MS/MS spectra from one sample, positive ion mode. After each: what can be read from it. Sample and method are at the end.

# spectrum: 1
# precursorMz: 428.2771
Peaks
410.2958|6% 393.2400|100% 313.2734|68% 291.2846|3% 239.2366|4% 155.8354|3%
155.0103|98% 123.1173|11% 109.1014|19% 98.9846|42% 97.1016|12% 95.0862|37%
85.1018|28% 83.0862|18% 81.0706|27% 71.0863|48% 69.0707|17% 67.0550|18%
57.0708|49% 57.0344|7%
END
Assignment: Probably LPA 16:0, C19H39O7P, as [M+NH4]+. Collision energy 27.5.
Peaks: 393.2400 C19H38O6P+ (H2O + NH3 lost); 239.2366 C16H31O+; 155.0103 C3H8O5P+; 123.1173 C9H15+; 109.1014 C8H13+; 98.9846 H4O4P+; 97.1016 C7H13+; 95.0862 C7H11+; 85.1018 C6H13+; 83.0862 C6H11+; 81.0706 C6H9+; 71.0863 C5H11+; 69.0707 C5H9+; 67.0550 C5H7+; 57.0708 C4H9+; 57.0344 C3H5O+

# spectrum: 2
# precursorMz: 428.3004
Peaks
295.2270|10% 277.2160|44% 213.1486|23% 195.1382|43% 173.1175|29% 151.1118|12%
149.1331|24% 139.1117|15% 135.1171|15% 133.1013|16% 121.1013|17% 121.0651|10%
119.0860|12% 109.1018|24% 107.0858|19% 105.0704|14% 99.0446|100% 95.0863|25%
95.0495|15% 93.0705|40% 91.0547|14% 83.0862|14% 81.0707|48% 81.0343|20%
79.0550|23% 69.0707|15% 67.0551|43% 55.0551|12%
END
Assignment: Best ion formula, uncertain: C23H42NO6+. This spectrum alone may not be enough to confirm it. Collision energy 27.5.
Peaks: 295.2270 C18H31O3+; 277.2160 C18H29O2+; 213.1486 C12H21O3+; 195.1382 C12H19O2+; 173.1175 C9H17O3+; 151.1118 C10H15O+; 149.1331 C11H17+; 139.1117 C9H15O+; 135.1171 C10H15+; 133.1013 C10H13+; 121.1013 C9H13+; 121.0651 C8H9O+; 119.0860 C9H11+; 109.1018 C8H13+; 107.0858 C8H11+; 105.0704 C8H9+; 99.0446 C5H7O2+; 95.0863 C7H11+; 95.0495 C6H7O+; 93.0705 C7H9+; 91.0547 C7H7+; 83.0862 C6H11+; 81.0707 C6H9+; 81.0343 C5H5O+; 79.0550 C6H7+; 69.0707 C5H9+; 67.0551 C5H7+; 55.0551 C4H7+

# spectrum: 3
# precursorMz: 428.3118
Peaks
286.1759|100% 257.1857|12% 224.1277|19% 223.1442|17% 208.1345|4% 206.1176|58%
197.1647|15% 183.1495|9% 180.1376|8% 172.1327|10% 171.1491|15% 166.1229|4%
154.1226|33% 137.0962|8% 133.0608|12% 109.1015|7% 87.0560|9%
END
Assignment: Best ion formula, uncertain: C22H42N3O5+. Collision energy 27.5.
Peaks: 286.1759 C13H24N3O4+; 257.1857 C13H25N2O3+; 224.1277 C12H18NO3+; 223.1442 C12H19N2O2+; 206.1176 C12H16NO2+; 197.1647 C11H21N2O+; 183.1495 C10H19N2O+; 180.1376 C11H18NO+; 172.1327 C9H18NO2+; 171.1491 C9H19N2O+; 166.1229 C10H16NO+; 154.1226 C9H16NO+; 137.0962 C9H13O+; 133.0608 C4H9N2O3+; 109.1015 C8H13+; 87.0560 C3H7N2O+

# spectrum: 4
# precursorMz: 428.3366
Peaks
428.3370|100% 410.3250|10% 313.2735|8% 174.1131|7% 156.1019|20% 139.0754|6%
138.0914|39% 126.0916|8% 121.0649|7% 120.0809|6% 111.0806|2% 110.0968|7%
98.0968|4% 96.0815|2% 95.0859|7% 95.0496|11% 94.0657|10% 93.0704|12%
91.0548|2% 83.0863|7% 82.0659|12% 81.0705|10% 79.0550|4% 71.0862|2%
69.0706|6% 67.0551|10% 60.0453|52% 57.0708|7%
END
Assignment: Best ion formula, uncertain: C24H46NO5+. Collision energy 27.5.
Peaks: 428.3370 C24H46NO5+ (precursor); 313.2735 C19H37O3+; 174.1131 C8H16NO3+; 156.1019 C8H14NO2+; 139.0754 C8H11O2+; 138.0914 C8H12NO+; 126.0916 C7H12NO+; 121.0649 C8H9O+; 120.0809 C8H10N+; 111.0806 C7H11O+; 110.0968 C7H12N+; 98.0968 C6H12N+; 96.0815 C6H10N+; 95.0859 C7H11+; 95.0496 C6H7O+; 94.0657 C6H8N+; 93.0704 C7H9+; 83.0863 C6H11+; 82.0659 C5H8N+; 81.0705 C6H9+; 79.0550 C6H7+; 71.0862 C5H11+; 69.0706 C5H9+; 67.0551 C5H7+; 60.0453 C2H6NO+; 57.0708 C4H9+

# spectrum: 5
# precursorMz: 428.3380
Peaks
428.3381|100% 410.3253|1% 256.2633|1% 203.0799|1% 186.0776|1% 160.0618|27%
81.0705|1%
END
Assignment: Small ions: 160.0618 C7H6N5+. Tentative formulas, best first: C25H42N5O+, score 0.40. Collision energy 27.5.

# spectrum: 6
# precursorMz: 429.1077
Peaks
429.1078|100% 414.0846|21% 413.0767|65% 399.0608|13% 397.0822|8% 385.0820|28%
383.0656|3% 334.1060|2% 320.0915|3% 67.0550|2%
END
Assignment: Precursor loses CH4O to 397.0822. Tentative formulas, best first: C24H17N2O6+, score 0.51; C16H21N4O8S+, score 0.27. The first would be C24H16N2O6 as [M+H]+. If C24H17N2O6+: assigned ions: 413.0767 C23H13N2O6+, 397.0822 C23H13N2O5+, 385.0820 C22H13N2O5+, 320.0915 C19H14NO4+. Collision energy 27.5.

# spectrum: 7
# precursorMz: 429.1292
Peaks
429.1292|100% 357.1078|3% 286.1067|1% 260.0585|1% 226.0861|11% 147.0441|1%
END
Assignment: Tentative formulas, best first: C21H21N2O8+, score 0.82. The first would be C21H20N2O8 as [M+H]+. If C21H21N2O8+: assigned ions: 357.1078 C18H17N2O6+, 286.1067 C16H16NO4+, 226.0861 C14H12NO2+, 147.0441 C9H7O2+. Collision energy 27.5.

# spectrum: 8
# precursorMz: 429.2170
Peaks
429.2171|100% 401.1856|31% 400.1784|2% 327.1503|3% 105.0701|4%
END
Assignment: Likely formula C27H28N2O3 ([M+H]+, ion C27H29N2O3+). Likely class: Benzopyrans. Collision energy 27.5.
Peaks: 429.2171 C27H29N2O3+ (precursor); 401.1856 C25H25N2O3+ (C2H4 lost); 327.1503 C22H19N2O+; 105.0701 C8H9+
Structure candidates for C27H28N2O3 [M+H]+, most likely first: CCN=c1cc2oc3cc(NCC)c(C)cc3c(-c3ccccc3C(=O)OC)c-2cc1C: 45%; CCNc1cc2oc3cc(=NC)c(C)cc-3c(-c3ccccc3C(=O)OCC)c2cc1C: 4%; other: 51%

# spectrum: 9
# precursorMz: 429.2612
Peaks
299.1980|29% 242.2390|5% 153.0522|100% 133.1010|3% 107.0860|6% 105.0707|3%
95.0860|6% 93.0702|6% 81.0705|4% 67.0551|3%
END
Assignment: Likely formula C24H38O5 ([M+Na]+, ion C24H38NaO5+). Collision energy 27.5.
Peaks: 299.1980 C18H28NaO2+; 153.0522 C6H10NaO3+; 107.0860 C8H11+; 95.0860 C7H11+; 93.0702 C7H9+

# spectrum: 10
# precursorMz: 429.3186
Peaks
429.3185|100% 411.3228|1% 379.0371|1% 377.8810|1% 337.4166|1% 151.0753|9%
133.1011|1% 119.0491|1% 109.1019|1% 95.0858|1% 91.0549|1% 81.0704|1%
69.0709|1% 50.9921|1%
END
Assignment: Small ions: 133.1011 C10H13+, 109.1019 C8H13+, 95.0858 C7H11+, 91.0549 C7H7+, 81.0704 C6H9+. Tentative formulas, best first: C22H46NaO6+, score 0.16. Collision energy 27.5.

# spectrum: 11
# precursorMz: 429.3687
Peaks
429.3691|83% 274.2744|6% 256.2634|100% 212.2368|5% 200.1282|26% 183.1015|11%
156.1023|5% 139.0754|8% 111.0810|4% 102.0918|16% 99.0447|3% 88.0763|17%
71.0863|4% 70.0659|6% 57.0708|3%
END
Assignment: Best ion formula, uncertain: C24H49N2O4+. Collision energy 27.5.
Peaks: 429.3691 C24H49N2O4+ (precursor); 274.2744 C16H36NO2+; 256.2634 C16H34NO+; 212.2368 C14H30N+; 200.1282 C10H18NO3+; 183.1015 C10H15O3+; 156.1023 C8H14NO2+; 139.0754 C8H11O2+; 111.0810 C7H11O+; 102.0918 C5H12NO+; 88.0763 C4H10NO+; 70.0659 C4H8N+

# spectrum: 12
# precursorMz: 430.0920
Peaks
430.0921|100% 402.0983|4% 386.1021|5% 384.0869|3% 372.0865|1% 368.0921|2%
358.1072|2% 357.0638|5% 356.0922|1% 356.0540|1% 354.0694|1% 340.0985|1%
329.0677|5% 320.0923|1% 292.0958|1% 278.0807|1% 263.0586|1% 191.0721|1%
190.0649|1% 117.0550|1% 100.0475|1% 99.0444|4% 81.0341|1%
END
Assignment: Best ion formula, uncertain: C24H16NO7+. Collision energy 27.5.
Peaks: 430.0921 C24H16NO7+ (precursor); 402.0983 C23H16NO6+ (CO lost); 386.1021 C23H16NO5+ (CO2 lost); 384.0869 C23H14NO5+ (CH2O2 lost); 372.0865 C22H14NO5+ (C2H2O2 lost); 368.0921 C23H14NO4+ (CH2O3 lost); 358.1072 C22H16NO4+ (C2O3 lost); 357.0638 C21H11NO5+•; 356.0922 C22H14NO4+ (C2H2O3 lost); 340.0985 C22H14NO3+ (C2H2O4 lost); 329.0677 C20H11NO4+•; 278.0807 C17H12NO3+; 263.0586 C16H9NO3+•; 190.0649 C14H8N+; 81.0341 C5H5O+

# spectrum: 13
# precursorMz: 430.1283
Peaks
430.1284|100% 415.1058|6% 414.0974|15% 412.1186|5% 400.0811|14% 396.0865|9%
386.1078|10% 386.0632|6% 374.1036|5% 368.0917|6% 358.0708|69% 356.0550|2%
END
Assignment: Best ion formula, uncertain: C25H20NO6+. Collision energy 27.5.
Peaks: 430.1284 C25H20NO6+ (precursor); 414.0974 C24H16NO6+ (CH4 lost); 412.1186 C25H18NO5+ (H2O lost); 400.0811 C23H14NO6+ (C2H6 lost); 396.0865 C24H14NO5+ (CH6O lost); 374.1036 C22H16NO5+ (C3H4O lost); 368.0917 C23H14NO4+ (C2H6O2 lost); 358.0708 C21H12NO5+ (C4H8O lost)

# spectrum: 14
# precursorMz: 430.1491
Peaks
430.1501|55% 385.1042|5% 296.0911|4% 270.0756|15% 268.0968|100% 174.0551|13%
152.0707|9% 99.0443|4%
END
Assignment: Likely formula C22H23NO8 ([M+H]+, ion C22H24NO8+). Collision energy 27.5.
Peaks: 430.1501 C22H24NO8+ (precursor); 270.0756 C15H12NO4+; 268.0968 C16H14NO3+; 174.0551 C10H8NO2+; 152.0707 C8H10NO2+
Structure candidates for C22H23NO8 [M+H]+, most likely first: OCC1OC(Oc2ccc(Cc3nccc4cc(O)c(O)cc34)cc2)C(O)C(O)C1O (in silico): 10%; COc1cc(C=C2C(=O)Nc3ccccc32)ccc1OC1OC(CO)C(O)C(O)C1O: 4%; other: 86%

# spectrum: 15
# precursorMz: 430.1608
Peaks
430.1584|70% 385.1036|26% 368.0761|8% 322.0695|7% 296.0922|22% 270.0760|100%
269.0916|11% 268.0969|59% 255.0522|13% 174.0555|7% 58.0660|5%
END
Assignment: Precursor loses C2H7N to 385.1036. Tentative formulas, best first: C21H24N3O7+, score 0.75. The first would be C21H23N3O7 as [M+H]+. If C21H24N3O7+: main product ions: 385.1036 C19H17N2O7+, 296.0922 C17H14NO4+, 270.0760 C15H12NO4+, 269.0916 C15H13N2O3+, 268.0969 C16H14NO3+, 174.0555 C10H8NO2+, 58.0660 C3H8N+. Collision energy 27.5.

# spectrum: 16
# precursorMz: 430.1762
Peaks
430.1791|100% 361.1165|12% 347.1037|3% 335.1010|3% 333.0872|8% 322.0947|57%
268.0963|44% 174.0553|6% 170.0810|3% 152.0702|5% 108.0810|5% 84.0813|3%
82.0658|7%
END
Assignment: Small ions: 108.0810 C7H10N+, 84.0813 C5H10N+, 82.0658 C5H8N+. Collision energy 27.5.

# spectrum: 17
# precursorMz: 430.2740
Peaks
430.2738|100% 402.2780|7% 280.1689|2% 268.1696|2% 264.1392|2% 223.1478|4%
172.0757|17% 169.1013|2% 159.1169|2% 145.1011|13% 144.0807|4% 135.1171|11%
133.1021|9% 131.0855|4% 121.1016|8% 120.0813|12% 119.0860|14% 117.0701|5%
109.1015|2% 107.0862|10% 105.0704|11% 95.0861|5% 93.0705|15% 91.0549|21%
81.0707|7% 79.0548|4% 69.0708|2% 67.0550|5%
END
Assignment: Best ion formula, uncertain: C29H36NO2+. Collision energy 27.5.
Peaks: 430.2738 C29H36NO2+ (precursor); 402.2780 C28H36NO+ (CO lost); 280.1689 C19H22NO+; 268.1696 C18H22NO+; 264.1392 C18H18NO+; 223.1478 C17H19+; 172.0757 C11H10NO+; 169.1013 C13H13+; 159.1169 C12H15+; 145.1011 C11H13+; 144.0807 C10H10N+; 135.1171 C10H15+; 133.1021 C10H13+; 131.0855 C10H11+; 121.1016 C9H13+; 120.0813 C8H10N+; 119.0860 C9H11+; 117.0701 C9H9+; 109.1015 C8H13+; 107.0862 C8H11+; 105.0704 C8H9+; 95.0861 C7H11+; 93.0705 C7H9+; 91.0549 C7H7+; 81.0707 C6H9+; 79.0548 C6H7+; 69.0708 C5H9+; 67.0550 C5H7+

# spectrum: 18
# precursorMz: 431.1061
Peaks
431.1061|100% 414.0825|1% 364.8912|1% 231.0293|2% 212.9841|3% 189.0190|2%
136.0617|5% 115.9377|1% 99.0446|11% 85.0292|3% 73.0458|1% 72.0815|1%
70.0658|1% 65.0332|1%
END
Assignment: Small ions: 136.0617 C5H6N5+, 99.0446 C5H7O2+, 85.0292 C4H5O2+, 70.0658 C4H8N+. Tentative formulas, best first: C16H15N8O7+, score 0.31. Collision energy 27.5.

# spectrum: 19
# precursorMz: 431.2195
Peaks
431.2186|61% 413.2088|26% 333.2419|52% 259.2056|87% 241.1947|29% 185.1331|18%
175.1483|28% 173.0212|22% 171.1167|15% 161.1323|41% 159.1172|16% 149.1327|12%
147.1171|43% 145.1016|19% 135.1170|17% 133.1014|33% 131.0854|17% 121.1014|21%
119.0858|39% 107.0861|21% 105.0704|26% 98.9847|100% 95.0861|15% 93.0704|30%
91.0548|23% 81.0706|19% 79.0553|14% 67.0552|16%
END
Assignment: Probably LPA 18:4, C21H35O7P, as [M+H]+. Collision energy 27.5.
Peaks: 431.2186 C21H36O7P+ (precursor); 413.2088 C21H34O6P+ (H2O lost); 333.2419 C21H33O3+ (H3PO4 lost); 259.2056 C18H27O+; 241.1947 C18H25+; 185.1331 C14H17+; 175.1483 C13H19+; 173.0212 C3H10O6P+; 171.1167 C13H15+; 161.1323 C12H17+; 159.1172 C12H15+; 149.1327 C11H17+; 147.1171 C11H15+; 145.1016 C11H13+; 135.1170 C10H15+; 133.1014 C10H13+; 131.0854 C10H11+; 121.1014 C9H13+; 119.0858 C9H11+; 107.0861 C8H11+; 105.0704 C8H9+; 98.9847 H4O4P+; 95.0861 C7H11+; 93.0704 C7H9+; 91.0548 C7H7+; 81.0706 C6H9+; 79.0553 C6H7+; 67.0552 C5H7+

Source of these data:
Species named by the depositors: Coptis chinensis
Instrument: Q Exactive
Title: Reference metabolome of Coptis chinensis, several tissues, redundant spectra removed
